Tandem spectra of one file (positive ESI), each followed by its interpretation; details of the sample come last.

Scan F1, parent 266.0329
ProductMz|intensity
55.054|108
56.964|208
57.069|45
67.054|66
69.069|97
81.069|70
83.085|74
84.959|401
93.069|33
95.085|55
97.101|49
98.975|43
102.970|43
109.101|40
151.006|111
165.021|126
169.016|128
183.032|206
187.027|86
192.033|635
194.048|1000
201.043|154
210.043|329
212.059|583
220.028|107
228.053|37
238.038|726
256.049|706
Probably not a sample metabolite as such: calcium adduct ion, CaC10H12NO5+. Elutes at 179 s.

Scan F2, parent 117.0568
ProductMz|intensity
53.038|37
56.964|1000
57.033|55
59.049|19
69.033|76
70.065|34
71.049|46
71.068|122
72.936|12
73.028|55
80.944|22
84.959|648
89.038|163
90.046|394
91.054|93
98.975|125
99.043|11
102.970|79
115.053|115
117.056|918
Losses from the precursor: HCN to 90.046. By mass alone: 89.038 C7H5+. Formula: undetermined. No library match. Elutes at 180 s.

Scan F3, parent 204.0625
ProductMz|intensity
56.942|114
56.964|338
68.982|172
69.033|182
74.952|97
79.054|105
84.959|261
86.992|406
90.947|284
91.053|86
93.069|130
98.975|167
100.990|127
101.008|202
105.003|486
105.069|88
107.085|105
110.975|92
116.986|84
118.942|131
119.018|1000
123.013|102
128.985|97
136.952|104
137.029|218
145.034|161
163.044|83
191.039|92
Best ion formula, uncertain: C9H11NNaO3+. This ion alone may not settle the call. Some main peaks are unassigned, so the spectrum may be mixed. Elutes at 180 s.

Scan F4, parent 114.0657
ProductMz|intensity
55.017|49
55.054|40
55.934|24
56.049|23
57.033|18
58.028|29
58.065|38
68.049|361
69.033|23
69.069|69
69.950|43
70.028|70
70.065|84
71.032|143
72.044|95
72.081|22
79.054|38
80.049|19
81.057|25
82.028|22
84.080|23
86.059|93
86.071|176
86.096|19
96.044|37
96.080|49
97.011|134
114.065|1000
Ion C4H8N3O+, likely [M+H]+ of C4H7N3O; structure open. Elutes at 180 s.

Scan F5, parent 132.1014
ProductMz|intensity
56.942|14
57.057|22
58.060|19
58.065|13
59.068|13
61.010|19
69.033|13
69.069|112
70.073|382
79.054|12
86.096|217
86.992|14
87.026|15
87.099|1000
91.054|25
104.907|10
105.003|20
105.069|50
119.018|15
Ion formula C6H14NO2+; adduct and structure open. Some main peaks are unassigned, so the spectrum may be mixed. Elutes at 180 s.

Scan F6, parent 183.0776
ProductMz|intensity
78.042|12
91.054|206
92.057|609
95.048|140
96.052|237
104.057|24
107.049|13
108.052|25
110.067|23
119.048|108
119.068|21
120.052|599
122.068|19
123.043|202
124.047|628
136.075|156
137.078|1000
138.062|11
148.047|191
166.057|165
By mass alone: 123.043 C7H7O2+, 95.048 C6H7O+, 91.054 C7H7+. Formula: undetermined. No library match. Elutes at 180 s.

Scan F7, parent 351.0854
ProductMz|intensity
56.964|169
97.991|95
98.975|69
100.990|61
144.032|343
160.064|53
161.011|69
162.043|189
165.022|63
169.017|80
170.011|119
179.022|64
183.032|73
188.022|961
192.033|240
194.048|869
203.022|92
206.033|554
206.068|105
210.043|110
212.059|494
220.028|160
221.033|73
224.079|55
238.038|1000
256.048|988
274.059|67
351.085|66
Reads as metal adduct ion. Elutes at 180 s.

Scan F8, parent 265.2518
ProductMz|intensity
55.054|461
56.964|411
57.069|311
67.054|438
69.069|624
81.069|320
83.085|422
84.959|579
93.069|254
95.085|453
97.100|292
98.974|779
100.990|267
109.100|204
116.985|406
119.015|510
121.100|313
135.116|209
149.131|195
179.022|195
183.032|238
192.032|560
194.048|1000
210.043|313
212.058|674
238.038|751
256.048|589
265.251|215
Ion formula C18H33O+; adduct and structure open. Some main peaks are unassigned, so the spectrum may be mixed. Elutes at 181 s.

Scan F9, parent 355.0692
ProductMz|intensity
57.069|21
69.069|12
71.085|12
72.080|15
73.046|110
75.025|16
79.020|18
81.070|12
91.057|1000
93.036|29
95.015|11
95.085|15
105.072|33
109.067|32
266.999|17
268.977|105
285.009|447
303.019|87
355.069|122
Reads as siloxane background ion. Elutes at 181 s.

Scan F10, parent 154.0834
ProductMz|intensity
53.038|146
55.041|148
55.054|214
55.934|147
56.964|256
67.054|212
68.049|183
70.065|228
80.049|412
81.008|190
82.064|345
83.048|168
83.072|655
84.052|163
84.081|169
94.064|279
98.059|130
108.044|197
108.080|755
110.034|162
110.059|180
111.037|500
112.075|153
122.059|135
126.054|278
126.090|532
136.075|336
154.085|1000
By mass alone: 126.090 C7H12NO+, 112.075 C6H10NO+, 110.059 C6H8NO+, 110.034 C4H4N3O+, 108.044 C6H6NO+, 98.059 C5H8NO+, 84.081 C5H10N+, 82.064 C5H8N+, 80.049 C5H6N+, 70.065 C4H8N+, 55.054 C4H7+. Formula: undetermined. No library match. Elutes at 181 s.

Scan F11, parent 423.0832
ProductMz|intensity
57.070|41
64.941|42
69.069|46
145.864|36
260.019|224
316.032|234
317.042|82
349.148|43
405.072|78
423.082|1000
Losses from the precursor: H2O to 405.072. By mass alone: 69.069 C5H9+, 57.070 C4H9+. Formula: undetermined. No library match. Elutes at 181 s.

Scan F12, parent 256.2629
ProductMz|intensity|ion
55.054|44|C4H7+
56.964|38|
57.069|213|C4H9+
69.069|32|C5H9+
71.048|22|C4H7O+
71.085|53|C5H11+
74.059|56|C3H8NO+
74.972|22|
83.085|31|C6H11+
88.075|251|C4H10NO+
100.076|23|C5H10NO+
102.090|134|C5H12NO+
106.982|27|
108.044|38|
116.107|34|C6H14NO+
132.055|24|
183.032|34|
188.953|30|
192.032|55|
194.048|80|
212.059|51|
238.038|55|
240.085|33|
256.263|1000|C16H34NO+ precursor
Tentatively Palmitamide, CCCCCCCCCCCCCCCC(N)=O or a related isomer (C16H33NO, [M+H]+). Elutes at 181 s.
Ranked candidates for C16H33NO [M+H]+: 0.40 Palmitamide, CCCCCCCCCCCCCCCC(N)=O; 0.60 not listed

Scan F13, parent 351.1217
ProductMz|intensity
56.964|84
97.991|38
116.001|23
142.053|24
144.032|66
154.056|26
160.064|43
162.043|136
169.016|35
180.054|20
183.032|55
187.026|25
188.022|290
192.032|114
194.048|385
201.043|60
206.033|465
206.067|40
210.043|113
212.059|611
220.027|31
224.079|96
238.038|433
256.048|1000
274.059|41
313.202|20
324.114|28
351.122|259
Reads as metal adduct ion. Elutes at 182 s.

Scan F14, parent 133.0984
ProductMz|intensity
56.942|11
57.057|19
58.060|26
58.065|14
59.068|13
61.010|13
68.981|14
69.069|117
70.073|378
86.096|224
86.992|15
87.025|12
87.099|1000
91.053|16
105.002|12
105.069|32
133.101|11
By mass alone: 86.096 C5H12N+, 69.069 C5H9+. Formula: undetermined. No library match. Elutes at 182 s.

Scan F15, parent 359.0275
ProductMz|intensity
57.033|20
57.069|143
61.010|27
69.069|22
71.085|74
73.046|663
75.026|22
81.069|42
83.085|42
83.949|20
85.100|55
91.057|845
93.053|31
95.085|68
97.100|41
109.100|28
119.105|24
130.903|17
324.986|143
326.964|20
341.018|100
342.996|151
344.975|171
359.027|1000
By mass alone: 95.085 C7H11+, 85.100 C6H13+, 83.085 C6H11+, 81.069 C6H9+, 71.085 C5H11+, 57.069 C4H9+. Formula: undetermined. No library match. Elutes at 182 s.

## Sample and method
Organism or sample type: Homo sapiens
MS platform: Orbitrap Fusion Lumos
Preparation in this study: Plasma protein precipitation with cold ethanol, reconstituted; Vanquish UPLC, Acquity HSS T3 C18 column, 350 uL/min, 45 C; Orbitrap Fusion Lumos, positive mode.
Sample metadata: material: plasma (NIST RM 8231 suite); extract: cold ethanol protein precipitation; group: suite 1 material C; method: C18 HSS T3, positive mode
Dataset: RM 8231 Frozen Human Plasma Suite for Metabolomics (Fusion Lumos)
